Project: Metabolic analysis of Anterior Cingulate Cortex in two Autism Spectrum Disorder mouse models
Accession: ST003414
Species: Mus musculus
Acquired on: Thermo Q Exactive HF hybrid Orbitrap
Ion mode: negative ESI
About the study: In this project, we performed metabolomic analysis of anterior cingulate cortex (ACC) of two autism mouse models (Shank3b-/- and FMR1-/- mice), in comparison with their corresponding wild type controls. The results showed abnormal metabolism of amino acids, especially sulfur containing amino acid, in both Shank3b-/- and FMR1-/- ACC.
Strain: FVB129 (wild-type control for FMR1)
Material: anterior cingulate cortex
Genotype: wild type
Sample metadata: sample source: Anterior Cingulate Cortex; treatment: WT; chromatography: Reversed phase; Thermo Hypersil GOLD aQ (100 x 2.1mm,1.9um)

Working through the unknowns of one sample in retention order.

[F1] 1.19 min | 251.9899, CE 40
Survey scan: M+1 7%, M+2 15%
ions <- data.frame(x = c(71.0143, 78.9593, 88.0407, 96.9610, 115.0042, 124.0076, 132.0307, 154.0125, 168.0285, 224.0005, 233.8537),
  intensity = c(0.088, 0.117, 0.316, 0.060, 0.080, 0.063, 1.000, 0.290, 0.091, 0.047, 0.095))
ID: Neutral losses: H3PO4 to 154.0125.

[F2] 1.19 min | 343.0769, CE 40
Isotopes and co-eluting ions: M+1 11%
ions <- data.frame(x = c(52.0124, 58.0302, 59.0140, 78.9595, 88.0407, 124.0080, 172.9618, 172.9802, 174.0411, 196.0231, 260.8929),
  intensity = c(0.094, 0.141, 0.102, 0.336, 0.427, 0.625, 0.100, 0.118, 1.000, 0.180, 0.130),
  annotation = c(NA, "C2H4NO-", "C2H3O2-", NA, "C3H6NO2-", NA, NA, NA, "C6H8NO5-", "C6H7NNaO5-", NA))
ID: [M-H+HCOONa]- of C10H16N2O7; best candidate, uncertain: .gamma.-Glutamyl-L-glutamic Acid, NC(CCC(=O)NC(CCC(=O)O)C(=O)O)C(=O)O. Likely class: Carboxylic acids and derivatives. Another ion of the same compound would help confirm this.

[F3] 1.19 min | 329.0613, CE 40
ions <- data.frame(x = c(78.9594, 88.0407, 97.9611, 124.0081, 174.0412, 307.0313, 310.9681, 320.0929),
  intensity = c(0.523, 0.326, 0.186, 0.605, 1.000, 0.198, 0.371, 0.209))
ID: No confident match or formula.

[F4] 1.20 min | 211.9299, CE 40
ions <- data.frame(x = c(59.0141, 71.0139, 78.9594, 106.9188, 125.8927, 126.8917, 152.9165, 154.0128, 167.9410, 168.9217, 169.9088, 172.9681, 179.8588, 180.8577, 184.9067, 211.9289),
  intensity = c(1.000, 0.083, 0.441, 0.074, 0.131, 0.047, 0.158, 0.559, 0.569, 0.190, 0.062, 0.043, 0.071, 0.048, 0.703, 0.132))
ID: Reads as inorganic or metal-containing ion.

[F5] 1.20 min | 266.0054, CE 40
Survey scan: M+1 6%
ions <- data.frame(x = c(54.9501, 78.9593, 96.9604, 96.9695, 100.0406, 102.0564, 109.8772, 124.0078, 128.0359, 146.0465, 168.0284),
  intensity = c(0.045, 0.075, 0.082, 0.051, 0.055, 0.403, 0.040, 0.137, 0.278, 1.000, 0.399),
  annotation = c(NA, "O3P-", NA, "H2O4P-", "C4H6NO2-", "C4H8NO2-", NA, NA, "C5H6NO3-", "C5H8NO4-", "C5H7NNaO4- (H3PO4 lost)"))
ID: Best ion formula, uncertain: C5H10NNaO8P-. Another ion of the same compound would help confirm this.

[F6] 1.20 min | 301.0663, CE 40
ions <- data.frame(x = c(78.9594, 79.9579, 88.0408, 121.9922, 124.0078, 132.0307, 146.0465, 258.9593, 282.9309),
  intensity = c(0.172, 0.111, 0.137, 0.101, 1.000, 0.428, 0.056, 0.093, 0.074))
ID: Not annotated. The spectrum may be mixed.

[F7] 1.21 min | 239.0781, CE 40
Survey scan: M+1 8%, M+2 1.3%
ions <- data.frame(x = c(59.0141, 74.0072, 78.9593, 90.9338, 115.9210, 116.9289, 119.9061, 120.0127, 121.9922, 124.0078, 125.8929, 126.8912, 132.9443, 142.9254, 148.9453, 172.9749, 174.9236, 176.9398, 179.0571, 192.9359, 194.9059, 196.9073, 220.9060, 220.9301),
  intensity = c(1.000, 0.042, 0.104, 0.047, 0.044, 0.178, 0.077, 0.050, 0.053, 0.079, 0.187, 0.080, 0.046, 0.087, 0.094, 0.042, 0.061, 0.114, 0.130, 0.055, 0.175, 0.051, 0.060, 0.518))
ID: Composition C8H15O8-; not identified further.

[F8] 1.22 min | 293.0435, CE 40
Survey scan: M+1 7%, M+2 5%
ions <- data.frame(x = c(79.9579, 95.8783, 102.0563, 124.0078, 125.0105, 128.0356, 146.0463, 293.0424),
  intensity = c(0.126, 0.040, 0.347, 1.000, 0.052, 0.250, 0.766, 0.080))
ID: Unassigned.

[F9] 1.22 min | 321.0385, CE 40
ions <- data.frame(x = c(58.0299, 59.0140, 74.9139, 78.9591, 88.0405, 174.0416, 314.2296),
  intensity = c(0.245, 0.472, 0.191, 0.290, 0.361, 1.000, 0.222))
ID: Unassigned. The spectrum may be mixed.

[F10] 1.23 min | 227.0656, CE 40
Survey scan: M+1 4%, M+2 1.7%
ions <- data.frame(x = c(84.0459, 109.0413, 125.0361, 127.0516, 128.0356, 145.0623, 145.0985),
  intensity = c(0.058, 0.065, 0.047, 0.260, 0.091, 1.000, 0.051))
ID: Unassigned.

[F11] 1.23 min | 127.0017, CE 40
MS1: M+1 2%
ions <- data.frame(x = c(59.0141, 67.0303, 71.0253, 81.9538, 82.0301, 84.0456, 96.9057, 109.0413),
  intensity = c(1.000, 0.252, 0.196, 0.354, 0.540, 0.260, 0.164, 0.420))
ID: No confident match or formula.

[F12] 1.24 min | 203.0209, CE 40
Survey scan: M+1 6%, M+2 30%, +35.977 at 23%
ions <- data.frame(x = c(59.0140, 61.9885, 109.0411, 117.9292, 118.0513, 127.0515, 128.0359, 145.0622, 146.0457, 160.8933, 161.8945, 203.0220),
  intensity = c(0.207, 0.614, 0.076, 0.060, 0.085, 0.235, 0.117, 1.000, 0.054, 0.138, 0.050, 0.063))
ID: No confident match or formula.

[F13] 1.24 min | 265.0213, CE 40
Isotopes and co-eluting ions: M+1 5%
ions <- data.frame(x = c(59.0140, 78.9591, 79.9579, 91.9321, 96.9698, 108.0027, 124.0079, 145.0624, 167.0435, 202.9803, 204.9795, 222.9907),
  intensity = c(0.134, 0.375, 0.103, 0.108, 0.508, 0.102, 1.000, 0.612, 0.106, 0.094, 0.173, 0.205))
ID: Neutral losses: H3PO4 to 167.0435.

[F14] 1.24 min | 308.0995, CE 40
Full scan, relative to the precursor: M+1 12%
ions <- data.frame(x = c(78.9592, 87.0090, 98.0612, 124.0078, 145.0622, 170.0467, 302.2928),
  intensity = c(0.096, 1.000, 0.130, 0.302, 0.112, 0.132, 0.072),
  annotation = c(NA, "C3H3O3-", "C5H8NO-", NA, NA, "C7H8NO4-", NA))
ID: [M-H]- of C11H19NO9, probably N-acetylneuraminate, CC(=O)NC1C(O)CC(O)(C(=O)O)OC1C(O)C(O)CO. Likely class: Organooxygen compounds.
Structure candidates for C11H19NO9 [M-H]-, most likely first: N-acetylneuraminate, CC(=O)NC1C(O)CC(O)(C(=O)O)OC1C(O)C(O)CO, p=71%; Aceneuramic acid, CC(=O)NC(C(O)CC(=O)C(=O)O)C(O)C(O)C(O)CO, p=12%; other, p=17%

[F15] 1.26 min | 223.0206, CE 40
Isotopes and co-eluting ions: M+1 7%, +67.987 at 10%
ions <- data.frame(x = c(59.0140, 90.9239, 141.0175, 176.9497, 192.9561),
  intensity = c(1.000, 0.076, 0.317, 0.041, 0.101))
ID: Likely salt cluster ion: C6H9O6Na2-.

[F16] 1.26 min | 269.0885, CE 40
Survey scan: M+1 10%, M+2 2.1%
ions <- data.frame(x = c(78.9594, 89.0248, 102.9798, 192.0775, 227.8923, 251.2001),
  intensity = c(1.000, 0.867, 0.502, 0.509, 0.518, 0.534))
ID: Best ion formula, uncertain: C9H17O9-. A better scan would help confirm this.
